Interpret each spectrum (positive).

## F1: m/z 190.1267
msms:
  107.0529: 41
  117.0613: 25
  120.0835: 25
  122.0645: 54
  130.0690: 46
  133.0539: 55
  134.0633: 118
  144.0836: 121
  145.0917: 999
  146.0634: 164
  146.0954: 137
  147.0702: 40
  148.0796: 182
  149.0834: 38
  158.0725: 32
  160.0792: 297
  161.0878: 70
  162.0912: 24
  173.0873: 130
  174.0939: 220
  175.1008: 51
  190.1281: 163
Precursor loses C3H6 to 148.0796, C4H8 to 134.0633. Ranked ion formulas (unconfirmed): C9H20NOS+ (score 0.76, explains 82%). If right, neutral C9H19NOS, [M+H]+. Under C9H20NOS+: fragment formulas: 174.0939 C8H16NOS+, 160.0792 C7H14NOS+, 148.0796 C6H14NOS+, 146.0634 C6H12NOS+, 144.0836 C7H14NS+, 134.0633 C5H12NOS+, 130.0690 C6H12NS+, 122.0645 C4H12NOS+, 107.0529 C4H11OS+. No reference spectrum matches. Observed at 10.7 min.

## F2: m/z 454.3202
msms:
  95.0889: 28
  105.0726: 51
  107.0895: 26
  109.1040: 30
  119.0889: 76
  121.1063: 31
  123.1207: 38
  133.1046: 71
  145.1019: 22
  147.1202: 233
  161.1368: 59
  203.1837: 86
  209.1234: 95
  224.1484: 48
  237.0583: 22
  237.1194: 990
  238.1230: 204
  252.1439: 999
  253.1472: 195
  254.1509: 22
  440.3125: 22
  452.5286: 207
Ranked ion formulas (unconfirmed): C22H48NO6S+ (score 0.08, explains 78%). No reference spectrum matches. Observed at 10.6 min.

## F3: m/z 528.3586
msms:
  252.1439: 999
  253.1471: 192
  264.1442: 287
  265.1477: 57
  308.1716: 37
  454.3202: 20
Ranked ion formulas (unconfirmed): C28H50NO8+ (score 0.11, explains 100%). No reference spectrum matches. Observed at 10.7 min.

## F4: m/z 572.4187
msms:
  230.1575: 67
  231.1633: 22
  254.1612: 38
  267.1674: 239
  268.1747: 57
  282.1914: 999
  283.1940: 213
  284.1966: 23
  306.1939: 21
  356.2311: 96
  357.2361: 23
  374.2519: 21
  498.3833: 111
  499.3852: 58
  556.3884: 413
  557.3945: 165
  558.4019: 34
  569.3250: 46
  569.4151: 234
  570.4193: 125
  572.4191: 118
Ranked ion formulas (unconfirmed): C31H58NO8+ (score 0.19, explains 78%). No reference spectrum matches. Observed at 10.8 min.

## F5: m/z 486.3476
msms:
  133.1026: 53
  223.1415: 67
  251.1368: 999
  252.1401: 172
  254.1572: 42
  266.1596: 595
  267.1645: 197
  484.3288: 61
Ranked ion formulas (unconfirmed): C26H48NO7+ (score 0.09, explains 100%). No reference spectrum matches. Observed at 10.4 min.

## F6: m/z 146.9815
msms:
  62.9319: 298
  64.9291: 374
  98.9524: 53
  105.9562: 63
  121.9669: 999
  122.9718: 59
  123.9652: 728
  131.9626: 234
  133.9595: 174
Likely inorganic or metal-containing ion. Observed at 13.0 min.

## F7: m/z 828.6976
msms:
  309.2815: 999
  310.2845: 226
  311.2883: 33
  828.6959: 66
Tentatively CCCCCCCCC=CCCCCCCCC(=O)OCCOCCOCCOCCOCCOCCOC(=O)CCCCCCCC=CCCCCCCCC or a related isomer (C48H90O9, [M+NH4]+). Likely class: Glycerolipids. Observed at 13.0 min.
Ranked candidates for C48H90O9 [M+NH4]+: CCCCCCCCC=CCCCCCCCC(=O)OCCOCCOCCOCCOCCOCCOC(=O)CCCCCCCC=CCCCCCCCC 65%; something else 35%
Peaks: 309.2815 = C20H37O2+; 828.6959 = precursor

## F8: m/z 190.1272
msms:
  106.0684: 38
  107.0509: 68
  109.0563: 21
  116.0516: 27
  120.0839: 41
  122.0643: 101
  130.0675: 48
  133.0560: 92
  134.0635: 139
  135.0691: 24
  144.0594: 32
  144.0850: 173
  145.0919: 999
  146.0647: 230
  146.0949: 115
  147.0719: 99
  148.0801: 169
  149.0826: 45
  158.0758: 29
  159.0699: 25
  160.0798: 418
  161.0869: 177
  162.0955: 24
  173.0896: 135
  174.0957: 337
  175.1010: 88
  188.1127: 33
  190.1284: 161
Precursor loses C3H6 to 148.0801, C2H6O to 144.0850, C4H8 to 134.0635, C5H8 to 122.0643. Ranked ion formulas (unconfirmed): C9H20NOS+ (score 0.49, explains 80%). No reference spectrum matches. Observed at 10.2 min.

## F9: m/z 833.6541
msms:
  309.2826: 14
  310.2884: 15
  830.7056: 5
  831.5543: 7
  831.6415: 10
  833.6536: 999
Ion formula probably C48H90NaO9+. Another ion of the same compound would help confirm this. Observed at 12.9 min.
Peaks: 309.2826 = C20H37O2+; 833.6536 = precursor

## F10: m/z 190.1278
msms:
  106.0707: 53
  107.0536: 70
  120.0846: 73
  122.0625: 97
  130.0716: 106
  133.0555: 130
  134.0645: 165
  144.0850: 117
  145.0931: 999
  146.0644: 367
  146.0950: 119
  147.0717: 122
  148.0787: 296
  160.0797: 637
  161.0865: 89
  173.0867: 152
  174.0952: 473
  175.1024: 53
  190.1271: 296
Precursor loses C2H6O to 144.0850, C4H8 to 134.0645. Ranked ion formulas (unconfirmed): C9H20NOS+ (score 0.37, explains 88%). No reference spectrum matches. Observed at 12.3 min.

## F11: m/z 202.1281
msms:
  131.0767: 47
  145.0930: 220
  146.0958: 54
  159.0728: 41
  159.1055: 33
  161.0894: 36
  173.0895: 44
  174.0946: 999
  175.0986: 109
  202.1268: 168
Ranked ion formulas (unconfirmed): C10H20NOS+ (score 0.30, explains 62%). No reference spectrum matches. Observed at 10.6 min.

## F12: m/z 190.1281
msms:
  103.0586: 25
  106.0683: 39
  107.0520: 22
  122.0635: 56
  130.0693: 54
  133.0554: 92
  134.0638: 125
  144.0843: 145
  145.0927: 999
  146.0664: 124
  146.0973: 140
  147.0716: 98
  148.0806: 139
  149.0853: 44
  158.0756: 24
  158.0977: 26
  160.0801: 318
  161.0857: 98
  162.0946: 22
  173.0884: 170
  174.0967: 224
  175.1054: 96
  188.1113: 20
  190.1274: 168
Precursor loses C3H6 to 148.0806. Ranked ion formulas (unconfirmed): C9H20NOS+ (score 0.21, explains 75%). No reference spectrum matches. Observed at 11.3 min.

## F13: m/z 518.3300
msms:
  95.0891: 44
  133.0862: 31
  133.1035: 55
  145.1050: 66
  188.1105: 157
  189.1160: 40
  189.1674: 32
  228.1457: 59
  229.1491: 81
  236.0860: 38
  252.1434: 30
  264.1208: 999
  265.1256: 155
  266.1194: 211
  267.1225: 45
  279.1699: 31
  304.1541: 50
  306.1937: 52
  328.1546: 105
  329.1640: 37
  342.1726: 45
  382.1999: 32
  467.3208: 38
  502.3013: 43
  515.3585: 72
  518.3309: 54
Ion formula probably C30H48NO4S+. Observed at 10.5 min.
Peaks: 133.1035 = C7H17S+; 145.1050 = C8H17S+; 188.1105 = C9H18NOS+; 304.1541 = C17H22NO4+; 328.1546 = C19H22NO4+ (loss of C11H26S); 502.3013 = C29H44NO4S+ (loss of CH4); 518.3309 = precursor

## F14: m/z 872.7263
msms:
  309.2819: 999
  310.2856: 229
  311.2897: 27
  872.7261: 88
Likely CCCCCCCCC=CCCCCCCCC(=O)OCCOCCOCCOCCOCCOCCOCCOC(=O)CCCCCCCC=CCCCCCCCC or a close isomer (C50H94O10, [M+NH4]+). Observed at 12.9 min.
Ranked candidates for C50H94O10 [M+NH4]+: CCCCCCCCC=CCCCCCCCC(=O)OCCOCCOCCOCCOCCOCCOCCOC(=O)CCCCCCCC=CCCCCCCCC 78%; something else 22%
Peaks: 309.2819 = C20H37O2+; 872.7261 = precursor

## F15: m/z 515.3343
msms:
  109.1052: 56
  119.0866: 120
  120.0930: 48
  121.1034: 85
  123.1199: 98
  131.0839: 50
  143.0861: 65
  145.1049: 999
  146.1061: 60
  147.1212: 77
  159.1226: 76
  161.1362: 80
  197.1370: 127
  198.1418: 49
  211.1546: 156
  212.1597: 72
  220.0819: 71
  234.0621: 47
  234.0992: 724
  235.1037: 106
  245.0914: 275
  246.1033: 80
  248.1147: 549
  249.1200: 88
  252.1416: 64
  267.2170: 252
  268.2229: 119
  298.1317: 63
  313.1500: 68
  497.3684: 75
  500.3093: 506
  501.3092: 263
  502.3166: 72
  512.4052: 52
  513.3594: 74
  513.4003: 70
Fragments with one fitting formula: 143.0861 C11H11+, 119.0866 C9H11+. No confident formula. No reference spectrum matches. Observed at 10.4 min.

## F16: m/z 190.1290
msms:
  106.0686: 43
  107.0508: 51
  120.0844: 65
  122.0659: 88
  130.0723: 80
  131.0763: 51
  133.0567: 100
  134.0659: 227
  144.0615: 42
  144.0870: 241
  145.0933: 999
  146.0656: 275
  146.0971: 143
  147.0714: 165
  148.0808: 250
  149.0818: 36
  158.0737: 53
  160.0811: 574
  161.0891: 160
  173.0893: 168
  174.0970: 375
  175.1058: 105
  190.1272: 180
Precursor loses C2H6O to 144.0870, C4H8 to 134.0659. No confident formula. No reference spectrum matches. Observed at 11.8 min.

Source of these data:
Source given for the study: food metagenome
Mass spectrometer: maXis
Preparation in this study: Standard ethanol extraction of liquid foods; C18 reversed-phase UHPLC on a Bruker maXis Impact, positive polarity data-dependent MS/MS.
Sample: method: C18 RP-UHPLC, positive mode, maXis Impact; extract: ethanol
Dataset: GFOP - Food - Plate8 normalLQ
